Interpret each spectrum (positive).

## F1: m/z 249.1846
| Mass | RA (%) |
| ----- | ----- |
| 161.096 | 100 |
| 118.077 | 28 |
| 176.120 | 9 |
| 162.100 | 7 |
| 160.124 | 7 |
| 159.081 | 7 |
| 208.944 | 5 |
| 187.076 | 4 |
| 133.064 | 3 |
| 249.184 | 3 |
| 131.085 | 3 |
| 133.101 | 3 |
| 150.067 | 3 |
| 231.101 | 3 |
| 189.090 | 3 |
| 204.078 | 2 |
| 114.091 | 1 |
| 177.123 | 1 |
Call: Likely formula C16H24O2 ([M+H]+, ion C16H25O2+). Confidence 0.77. Elutes at 8.7 min.
Fragment ions: 249.184 precursor; 161.096 C11H13O+ (C5H12O lost); 118.077 C9H10+•

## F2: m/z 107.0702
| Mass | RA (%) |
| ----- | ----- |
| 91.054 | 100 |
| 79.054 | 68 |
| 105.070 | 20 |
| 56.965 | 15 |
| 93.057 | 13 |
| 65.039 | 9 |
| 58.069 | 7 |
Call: Ion formula C4H11O3+; adduct and structure open. This scan alone may not settle the call. Much of the strong signal is not assigned to this ion. Elutes at 8.7 min.

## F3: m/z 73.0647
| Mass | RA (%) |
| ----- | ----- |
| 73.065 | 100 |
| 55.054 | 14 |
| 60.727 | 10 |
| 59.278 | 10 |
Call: Ion formula C4H9O+; adduct and structure open. This scan alone may not settle the call. Elutes at 8.7 min.

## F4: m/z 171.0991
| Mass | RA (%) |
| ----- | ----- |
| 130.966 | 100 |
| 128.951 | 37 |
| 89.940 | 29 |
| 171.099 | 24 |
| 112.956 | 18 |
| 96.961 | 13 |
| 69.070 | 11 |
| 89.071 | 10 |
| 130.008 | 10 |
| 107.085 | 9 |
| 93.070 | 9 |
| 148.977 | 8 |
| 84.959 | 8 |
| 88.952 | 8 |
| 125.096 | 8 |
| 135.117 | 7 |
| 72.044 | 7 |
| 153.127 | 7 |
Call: Ion formula C7H16NaO3+; adduct and structure open. Another ion of the same compound would help confirm this. Much of the strong signal is not assigned to this ion. Elutes at 8.7 min.

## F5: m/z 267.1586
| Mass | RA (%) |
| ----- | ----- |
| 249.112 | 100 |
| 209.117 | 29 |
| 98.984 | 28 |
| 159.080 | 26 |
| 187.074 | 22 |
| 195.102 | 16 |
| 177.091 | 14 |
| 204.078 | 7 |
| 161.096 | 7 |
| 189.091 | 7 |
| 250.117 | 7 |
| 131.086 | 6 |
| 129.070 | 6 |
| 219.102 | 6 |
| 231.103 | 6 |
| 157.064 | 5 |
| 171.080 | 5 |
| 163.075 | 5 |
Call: Ion formula C15H23O4+; adduct and structure open. This scan alone may not settle the call. Much of the strong signal is not assigned to this ion. Elutes at 8.8 min.

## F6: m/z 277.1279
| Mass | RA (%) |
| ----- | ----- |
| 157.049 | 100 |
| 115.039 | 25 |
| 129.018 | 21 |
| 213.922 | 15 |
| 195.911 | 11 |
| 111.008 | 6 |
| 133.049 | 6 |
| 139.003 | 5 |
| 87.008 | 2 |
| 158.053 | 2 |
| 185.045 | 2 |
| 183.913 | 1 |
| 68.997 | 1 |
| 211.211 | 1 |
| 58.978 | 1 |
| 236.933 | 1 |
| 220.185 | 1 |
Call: Tentatively Triethyl citrate, CCOC(=O)CC(O)(CC(=O)OCC)C(=O)OCC (C12H20O7, [M+H]+). Likely class: Carboxylic acids and derivatives. Confidence 0.62. Elutes at 8.8 min.
Possible structures for C12H20O7 [M+H]+ (probability): Triethyl citrate, CCOC(=O)CC(O)(CC(=O)OCC)C(=O)OCC, p=62%; triethyl 1-hydroxypropane-1,2,3-tricarboxylate, CCOC(=O)CC(C(=O)OCC)C(O)C(=O)OCC, p=3%; 2,5-diethoxy-3-ethoxycarbonyl-5-oxopentanoic acid, CCOC(=O)CC(C(=O)OCC)C(OCC)C(=O)O, p=3%; something else, p=32%
Fragment ions: 157.049 C7H9O4+; 133.049 C5H9O4+; 129.018 C5H5O4+; 115.039 C5H7O3+; 111.008 C5H3O3+

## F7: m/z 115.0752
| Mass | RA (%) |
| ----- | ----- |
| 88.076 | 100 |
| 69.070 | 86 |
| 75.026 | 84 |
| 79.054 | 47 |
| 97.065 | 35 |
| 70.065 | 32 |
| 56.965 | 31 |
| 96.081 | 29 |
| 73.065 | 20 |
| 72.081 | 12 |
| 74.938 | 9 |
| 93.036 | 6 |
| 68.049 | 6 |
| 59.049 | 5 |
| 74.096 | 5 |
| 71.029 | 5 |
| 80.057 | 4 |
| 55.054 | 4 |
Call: Precursor loses H2O to 97.065, 2 H2O to 79.054, C2H2O to 73.065, CH2O2 to 69.070. Low-mass fragments fit 97.065 C6H9O+, 73.065 C4H9O+, 70.065 C4H8N+, 69.070 C5H9+, 68.049 C4H6N+, 59.049 C3H7O+. No confident formula. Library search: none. Elutes at 8.8 min.

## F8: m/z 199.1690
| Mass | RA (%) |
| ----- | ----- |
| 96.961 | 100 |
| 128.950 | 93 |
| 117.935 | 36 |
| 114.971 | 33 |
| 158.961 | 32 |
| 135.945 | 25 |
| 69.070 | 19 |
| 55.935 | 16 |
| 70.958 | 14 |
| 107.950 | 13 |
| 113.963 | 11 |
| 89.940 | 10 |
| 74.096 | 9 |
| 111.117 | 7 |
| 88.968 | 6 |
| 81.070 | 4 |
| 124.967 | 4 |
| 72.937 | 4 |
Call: Tentative composition C12H23O2+. Much of the strong signal is not assigned to this ion. Elutes at 8.8 min.

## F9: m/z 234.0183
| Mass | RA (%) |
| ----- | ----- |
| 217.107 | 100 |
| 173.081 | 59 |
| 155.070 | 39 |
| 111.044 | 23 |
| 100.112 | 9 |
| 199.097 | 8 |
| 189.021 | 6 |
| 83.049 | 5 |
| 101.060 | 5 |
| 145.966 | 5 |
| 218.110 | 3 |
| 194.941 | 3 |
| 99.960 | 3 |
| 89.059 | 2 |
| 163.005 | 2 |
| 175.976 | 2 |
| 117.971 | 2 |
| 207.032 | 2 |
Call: Low-mass fragments fit 83.049 C5H7O+. No confident formula. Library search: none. Elutes at 8.8 min.

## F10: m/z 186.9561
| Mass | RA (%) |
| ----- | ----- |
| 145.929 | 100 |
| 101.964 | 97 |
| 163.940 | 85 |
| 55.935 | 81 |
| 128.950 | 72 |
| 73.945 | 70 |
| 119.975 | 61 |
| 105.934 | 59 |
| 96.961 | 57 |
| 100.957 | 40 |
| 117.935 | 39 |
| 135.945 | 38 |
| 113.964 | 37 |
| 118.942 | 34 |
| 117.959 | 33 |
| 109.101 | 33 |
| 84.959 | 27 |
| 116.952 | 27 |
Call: Likely inorganic or metal-containing ion. Confidence 0.80. Elutes at 8.8 min.

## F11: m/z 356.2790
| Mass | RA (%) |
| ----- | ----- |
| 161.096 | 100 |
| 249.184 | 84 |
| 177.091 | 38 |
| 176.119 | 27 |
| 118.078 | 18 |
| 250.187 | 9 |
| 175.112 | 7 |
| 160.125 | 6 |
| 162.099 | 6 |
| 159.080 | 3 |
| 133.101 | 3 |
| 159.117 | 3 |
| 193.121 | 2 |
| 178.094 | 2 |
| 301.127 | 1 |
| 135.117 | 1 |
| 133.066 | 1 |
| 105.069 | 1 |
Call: Tentatively 1,4-bis(2-tert-butylperoxypropan-2-yl)benzene, CC(C)(C)OOC(C)(C)c1ccc(C(C)(C)OOC(C)(C)C)cc1 (C20H34O4, [M+NH4]+). Confidence 0.57. Elutes at 8.8 min.
Possible structures for C20H34O4 [M+NH4]+ (probability): 1,4-bis(2-tert-butylperoxypropan-2-yl)benzene, CC(C)(C)OOC(C)(C)c1ccc(C(C)(C)OOC(C)(C)C)cc1, p=57%; something else, p=43%
Fragment ions: 177.091 C11H13O2+; 176.119 C12H16O+•; 175.112 C12H15O+; 161.096 C11H13O+; 118.078 C9H10+•

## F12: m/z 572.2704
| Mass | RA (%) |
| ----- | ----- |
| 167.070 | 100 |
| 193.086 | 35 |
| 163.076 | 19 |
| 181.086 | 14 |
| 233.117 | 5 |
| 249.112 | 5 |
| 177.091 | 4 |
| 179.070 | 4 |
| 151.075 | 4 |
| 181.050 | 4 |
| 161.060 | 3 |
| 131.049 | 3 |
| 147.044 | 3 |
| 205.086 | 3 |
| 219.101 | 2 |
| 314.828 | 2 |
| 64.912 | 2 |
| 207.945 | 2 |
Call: Tentatively Ssioriside, COc1cc(CC(CO)C(COC2OCC(O)C(O)C2O)Cc2cc(OC)c(O)c(OC)c2)cc(OC)c1O or a related isomer (C27H38O12, [M+NH4]+). Likely class: Lignan glycosides. Confidence 0.66. Elutes at 8.8 min.
Possible structures for C27H38O12 [M+NH4]+ (probability): Ssioriside, COc1cc(CC(CO)C(COC2OCC(O)C(O)C2O)Cc2cc(OC)c(O)c(OC)c2)cc(OC)c1O, p=66%; something else, p=34%
Fragment ions: 249.112 C14H17O4+; 233.117 C14H17O3+; 193.086 C11H13O3+; 181.086 C10H13O3+; 181.050 C9H9O4+; 179.070 C10H11O3+; 177.091 C11H13O2+; 167.070 C9H11O3+; 163.076 C10H11O2+; 151.075 C9H11O2+

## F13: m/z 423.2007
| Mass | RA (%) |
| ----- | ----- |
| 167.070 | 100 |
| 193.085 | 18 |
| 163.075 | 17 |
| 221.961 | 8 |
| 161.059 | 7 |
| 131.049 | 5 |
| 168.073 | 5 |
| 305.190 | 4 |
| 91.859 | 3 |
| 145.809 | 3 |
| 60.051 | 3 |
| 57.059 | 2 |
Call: Tentatively 5,5'-Dimethoxysecoisolariciresinol, COc1cc(CC(CO)C(CO)Cc2cc(OC)c(O)c(OC)c2)cc(OC)c1O (C22H30O8, [M+H]+). Likely class: Dibenzylbutane lignans. Confidence 0.52. Elutes at 8.9 min.
Possible structures for C22H30O8 [M+H]+ (probability): 5,5'-Dimethoxysecoisolariciresinol, COc1cc(CC(CO)C(CO)Cc2cc(OC)c(O)c(OC)c2)cc(OC)c1O, p=52%; COc1cc(CC(O)C(O)CC(O)CCc2cc(OC)c(O)c(OC)c2)ccc1O, p=4%; something else, p=44%
Fragment ions: 193.085 C11H13O3+; 167.070 C9H11O3+; 163.075 C10H11O2+; 161.059 C10H9O2+; 131.049 C9H7O+

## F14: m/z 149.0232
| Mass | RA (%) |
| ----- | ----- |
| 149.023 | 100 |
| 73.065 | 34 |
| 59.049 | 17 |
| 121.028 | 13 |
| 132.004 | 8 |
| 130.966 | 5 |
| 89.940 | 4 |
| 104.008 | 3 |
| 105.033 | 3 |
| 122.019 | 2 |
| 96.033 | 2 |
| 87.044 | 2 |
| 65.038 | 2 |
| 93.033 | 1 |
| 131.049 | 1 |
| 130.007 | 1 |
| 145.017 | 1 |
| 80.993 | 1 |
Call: Ion formula C8H5O3+; adduct and structure open. This scan alone may not settle the call. Elutes at 8.9 min.

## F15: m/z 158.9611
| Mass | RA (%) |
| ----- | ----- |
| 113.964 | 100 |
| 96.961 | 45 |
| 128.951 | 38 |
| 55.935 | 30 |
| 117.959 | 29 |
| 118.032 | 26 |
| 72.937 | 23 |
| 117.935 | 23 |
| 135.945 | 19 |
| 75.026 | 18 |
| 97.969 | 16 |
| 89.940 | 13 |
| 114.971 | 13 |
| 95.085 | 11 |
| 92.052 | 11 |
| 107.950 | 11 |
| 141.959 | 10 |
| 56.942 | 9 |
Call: Likely inorganic or metal-containing ion. Confidence 0.80. Elutes at 8.9 min.

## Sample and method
The study covers: Aspergillaceae sp., Meruliaceae sp.
MS platform: Q Exactive Plus
Preparation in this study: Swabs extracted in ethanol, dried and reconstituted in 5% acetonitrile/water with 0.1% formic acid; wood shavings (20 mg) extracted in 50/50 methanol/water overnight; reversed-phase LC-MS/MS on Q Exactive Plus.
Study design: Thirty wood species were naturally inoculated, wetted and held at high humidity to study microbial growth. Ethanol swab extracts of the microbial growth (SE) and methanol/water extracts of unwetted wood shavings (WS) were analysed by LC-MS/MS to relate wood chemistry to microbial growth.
Extract: ethanol swab extract
Method: reverse phase LC-MS/MS, Q Exactive Plus
Material: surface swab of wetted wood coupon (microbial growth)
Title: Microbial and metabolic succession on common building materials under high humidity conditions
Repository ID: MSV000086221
